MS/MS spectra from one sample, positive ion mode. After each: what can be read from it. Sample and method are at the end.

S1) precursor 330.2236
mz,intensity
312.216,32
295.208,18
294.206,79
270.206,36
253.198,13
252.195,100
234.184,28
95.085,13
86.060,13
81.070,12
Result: Small ions: 86.060 C4H8NO+, 81.070 C6H9+. Candidate ion formulas, none certain: C15H33NNaO5+, score 0.09. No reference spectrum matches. tR 7.9 min.

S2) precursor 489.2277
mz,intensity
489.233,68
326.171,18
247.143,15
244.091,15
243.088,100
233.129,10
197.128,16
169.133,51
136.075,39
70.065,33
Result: Small ions: 70.065 C4H8N+. No formula scored well. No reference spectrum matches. tR 5.3 min.

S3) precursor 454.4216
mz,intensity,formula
454.425,8,C28H56NO3+ precursor
437.418,10,
436.415,34,C28H54NO2+ (loss of H2O)
412.415,4,
395.408,28,
394.404,100,C26H52NO+ (loss of C2H4O2)
382.405,4,
376.394,4,C26H50N+ (loss of C2H6O3)
366.410,9,C25H52N+ (loss of C3H4O3)
86.060,14,C4H8NO+
Result: C28H56NO3+; most likely C28H55NO3 as [M+H]+. No structure assigned. Confidence 0.89. tR 19.6 min.
Chance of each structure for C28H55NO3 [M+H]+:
  0.12 CCCCCCCCCCCCCCCCCCCCCCCC(=O)C(CO)NC(C)=O (in silico)
  0.88 something else

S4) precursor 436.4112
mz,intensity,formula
436.414,28,C28H54NO2+ precursor
395.407,26,
394.405,100,C26H52NO+ (loss of C2H2O)
376.394,4,C26H50N+ (loss of C2H4O2)
367.410,2,
366.411,8,C25H52N+ (loss of C3H2O2)
86.060,19,C4H8NO+
Result: Ion formula probably C28H54NO2+. This ion alone may not settle the call. Confidence 0.57. tR 19.6 min.

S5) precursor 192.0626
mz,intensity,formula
192.065,14,C10H10NO3+ precursor
174.054,19,C10H8NO2+ (loss of H2O)
174.037,18,
150.054,13,C8H8NO2+ (loss of C2H2O)
147.063,10,
146.059,100,C9H8NO+ (loss of CH2O2)
132.044,22,C8H6NO+ (loss of C2H4O2)
128.049,12,C9H6N+ (loss of CH2O2 + H2O)
94.066,9,C6H8N+ (loss of C4H2O3)
91.054,8,C7H7+
Result: C10H10NO3+; most likely C10H9NO3 as [M+H]+. No structure assigned. Confidence 0.83. tR 5.2 min.

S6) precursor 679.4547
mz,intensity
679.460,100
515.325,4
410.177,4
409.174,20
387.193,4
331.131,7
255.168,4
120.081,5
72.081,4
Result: Small ions: 120.081 C8H10N+, 72.081 C4H10N+. No formula scored well. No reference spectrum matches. tR 9.9 min.

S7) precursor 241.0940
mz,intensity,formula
241.096,100,C14H13N2O2+ precursor
223.086,31,C14H11N2O+ (loss of H2O)
212.089,10,
211.085,65,C13H11N2O+ (loss of CH2O)
193.076,18,C13H9N2+ (loss of CH4O2)
186.073,5,
185.070,28,C11H9N2O+ (loss of C3H4O)
169.076,19,C11H9N2+ (loss of C3H4O2)
167.060,63,C11H7N2+ (loss of C3H6O2)
140.049,6,C10H6N+
Result: C14H13N2O2+; most likely C14H12N2O2 as [M+H]+. No structure assigned. Confidence 0.72. tR 6.6 min.
Chance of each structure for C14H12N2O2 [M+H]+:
  0.22 CCOC(=O)c1cc2c(cn1)[nH]c1ccccc12
  0.14 CCOC(=O)c1cc2c3ccccc3nc-2c[nH]1
  0.64 something else

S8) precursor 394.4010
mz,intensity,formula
394.403,100,C26H52NO+ precursor
366.407,10,C25H52N+ (loss of CO)
99.068,5,
86.060,36,C4H8NO+
83.086,2,C6H11+
Result: Ion formula probably C26H52NO+. Confidence 0.87. tR 19.7 min.

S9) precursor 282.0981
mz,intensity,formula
282.102,60,C11H16N5O2S+ precursor
280.108,9,
264.089,10,C11H14N5OS+ (loss of H2O)
236.118,4,
219.111,5,
199.046,7,
198.044,100,C6H8N5OS+ (loss of C5H8O)
150.040,9,C5H4N5O+
Result: C11H16N5O2S+; most likely C11H15N5O2S as [M+H]+. No structure assigned. Class: Imidazopyrimidines. Confidence 0.90. tR 5.6 min.
Chance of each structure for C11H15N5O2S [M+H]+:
  0.10 CSc1nc(NCC=C(C)CO)c2[nH]c(=O)[nH]c2n1 (in silico)
  0.90 something else

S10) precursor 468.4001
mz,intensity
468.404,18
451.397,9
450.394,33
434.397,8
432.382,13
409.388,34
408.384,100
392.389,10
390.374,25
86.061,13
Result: Small ions: 86.061 C4H8NO+. Candidate ion formulas, none certain: C28H54NO4+, score 0.23. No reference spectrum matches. tR 15.9 min.

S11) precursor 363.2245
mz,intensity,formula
192.065,19,C10H10NO3+
184.015,24,
174.053,30,C10H8NO2+
172.169,21,C10H22NO+
164.106,100,C10H14NO+
146.059,76,C9H8NO+
136.075,22,C8H10NO+
120.044,42,C7H6NO+
94.065,41,C6H8N+
81.070,20,C6H9+
Result: Ion formula probably C20H31N2O4+. A better scan would help confirm this. Confidence 0.68. tR 10.8 min.

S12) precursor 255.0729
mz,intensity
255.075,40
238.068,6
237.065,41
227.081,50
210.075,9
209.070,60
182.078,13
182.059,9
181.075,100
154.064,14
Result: Candidate ion formulas, none certain: C12H12N2NaO3+, score 0.18; C8H16ClN2O5+, score 0.09. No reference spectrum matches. tR 7.4 min.

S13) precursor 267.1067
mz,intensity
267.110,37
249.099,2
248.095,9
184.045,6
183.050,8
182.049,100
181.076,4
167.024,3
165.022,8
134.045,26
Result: Candidate ion formulas, none certain: C11H15N4O4+, score 0.48. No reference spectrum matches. tR 4.7 min.

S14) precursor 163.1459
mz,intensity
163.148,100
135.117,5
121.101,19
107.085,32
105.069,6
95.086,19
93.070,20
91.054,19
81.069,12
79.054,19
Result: Small ions: 91.054 C7H7+. No formula scored well. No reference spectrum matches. tR 11.6 min.

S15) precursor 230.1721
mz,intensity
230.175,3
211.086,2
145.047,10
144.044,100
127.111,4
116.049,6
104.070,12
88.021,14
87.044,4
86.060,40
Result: C12H24NO3+; most likely C12H23NO3 as [M+H]+. No structure assigned. Much of the strong signal is not assigned to this ion. tR 7.4 min.

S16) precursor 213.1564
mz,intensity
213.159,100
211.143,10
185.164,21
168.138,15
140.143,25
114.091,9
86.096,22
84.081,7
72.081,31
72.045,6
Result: Small ions: 86.096 C5H12N+, 72.081 C4H10N+. No formula scored well. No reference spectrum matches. tR 4.9 min.

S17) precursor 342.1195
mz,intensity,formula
342.123,35,C21H16N3O2+ precursor
328.109,3,
310.096,3,
300.113,3,
283.106,20,
282.102,100,C19H12N3+ (loss of C2H4O2)
281.094,6,
255.091,7,C18H11N2+ (loss of C3H5NO2)
Result: Tentatively COC(=O)c1cc2c([nH]c3ccccc32)c(-c2c[nH]c3ccccc23)n1 or a related isomer (C21H15N3O2, [M+H]+). Confidence 0.51. tR 8.5 min.
Chance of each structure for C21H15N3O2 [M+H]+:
  0.42 COC(=O)c1cc2c([nH]c3ccccc32)c(-c2c[nH]c3ccccc23)n1
  0.17 COC(=O)c1cc2c([nH]c3ccccc32)c(-c2cc3ccccc3[nH]2)n1
  0.41 something else

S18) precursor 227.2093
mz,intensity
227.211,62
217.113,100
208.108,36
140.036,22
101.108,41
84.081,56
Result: The ion is C13H27N2O+. A better scan would help confirm this. tR 9.4 min.

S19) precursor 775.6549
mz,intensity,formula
391.335,2,
390.332,21,
389.337,21,
388.333,100,C23H47ClNO+
Result: Ion formula probably C46H93Cl2N2O2+. This ion alone may not settle the call. Confidence 0.52. tR 18.2 min.

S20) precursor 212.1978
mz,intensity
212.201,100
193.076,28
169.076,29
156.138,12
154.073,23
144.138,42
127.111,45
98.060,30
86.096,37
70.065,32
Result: No formula scored well. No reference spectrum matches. tR 8.0 min.

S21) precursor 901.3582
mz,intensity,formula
901.366,100,C40H62NaO21+ precursor
539.212,8,
471.183,6,
453.174,12,
385.146,5,
367.137,14,
281.099,13,C12H18NaO6+
Result: [M+Na]+ of C40H62O21; best candidate, uncertain: CC(O)CC(=O)OC(C)CC(=O)OC(C)CC(=O)OC(C)CC(=O)OC(C)CC(=O)OC(C)CC(=O)OC(C)CC(=O)OC(C)CC(=O)OC(C)CC(=O)OC(C)CC(=O)O. A better scan would help confirm this. Confidence 0.60. tR 11.0 min.
Chance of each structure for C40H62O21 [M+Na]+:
  0.60 CC(O)CC(=O)OC(C)CC(=O)OC(C)CC(=O)OC(C)CC(=O)OC(C)CC(=O)OC(C)CC(=O)OC(C)CC(=O)OC(C)CC(=O)OC(C)CC(=O)OC(C)CC(=O)O
  0.40 something else

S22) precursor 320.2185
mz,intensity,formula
320.220,4,C19H30NO3+ precursor
167.088,7,
166.086,82,C9H12NO2+ (piece *NC(Cc1ccccc1)C(=O)O)
155.143,4,
121.084,11,
120.081,100,C8H10N+ phenylalanine immonium
103.054,5,C8H7+
Result: [M+H]+ of C19H29NO3, probably Phe-C10:0, CCCCCCCCCC(=O)NC(Cc1ccccc1)C(=O)O. Class: Carboxylic acids and derivatives. Confidence 0.78. tR 11.3 min.
Chance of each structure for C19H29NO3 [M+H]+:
  0.78 Phe-C10:0, CCCCCCCCCC(=O)NC(Cc1ccccc1)C(=O)O
  0.22 something else

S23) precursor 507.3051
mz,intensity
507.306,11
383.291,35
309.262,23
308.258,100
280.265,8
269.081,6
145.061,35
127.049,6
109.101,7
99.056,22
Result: Small ions: 109.101 C8H13+, 99.056 C4H7N2O+. No formula scored well. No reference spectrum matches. tR 11.4 min.

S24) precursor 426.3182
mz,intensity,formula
426.320,12,C24H44NO5+ precursor
368.352,18,
311.294,47,C20H39O2+
202.107,100,C9H16NO4+
145.049,36,C6H9O4+
123.116,52,C9H15+
102.091,42,C5H12NO+
95.085,12,C7H11+
84.081,19,C5H10N+
81.070,26,C6H9+
Result: Ion formula probably C24H44NO5+. Confidence 0.68. tR 15.1 min.

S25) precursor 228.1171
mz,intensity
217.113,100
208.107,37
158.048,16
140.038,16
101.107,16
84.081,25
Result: Small ions: 101.107 C5H13N2+, 84.081 C5H10N+. No formula scored well. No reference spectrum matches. tR 9.5 min.

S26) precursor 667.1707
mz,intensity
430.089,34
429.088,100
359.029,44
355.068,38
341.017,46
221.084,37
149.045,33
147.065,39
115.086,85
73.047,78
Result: Small ions: 115.086 C5H11N2O+. No formula scored well. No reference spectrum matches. tR 19.4 min.

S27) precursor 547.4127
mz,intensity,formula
275.161,7,
245.218,14,
244.214,100,C11H26N5O+
227.211,17,C13H27N2O+
189.136,5,
157.145,41,C7H17N4+
114.091,6,C6H12NO+
100.076,5,C5H10NO+
86.060,12,C4H8NO+
73.052,5,
Result: Ion formula probably C26H55N6O6+. Confidence 0.77. tR 9.3 min.
Chance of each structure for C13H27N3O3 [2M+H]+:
  0.30 Fragin, CCCCCCCC(=O)NCC(C(C)C)[N+]([O-])=NO
  0.70 something else

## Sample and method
Organism: Burkholderia
Acquired on: impact
Extract: ethyl acetate
Time: 48 h
Medium: LB
Strain: Burkholderia cenocepacia K56-2
Study: Burkholderia trimethoprim LB
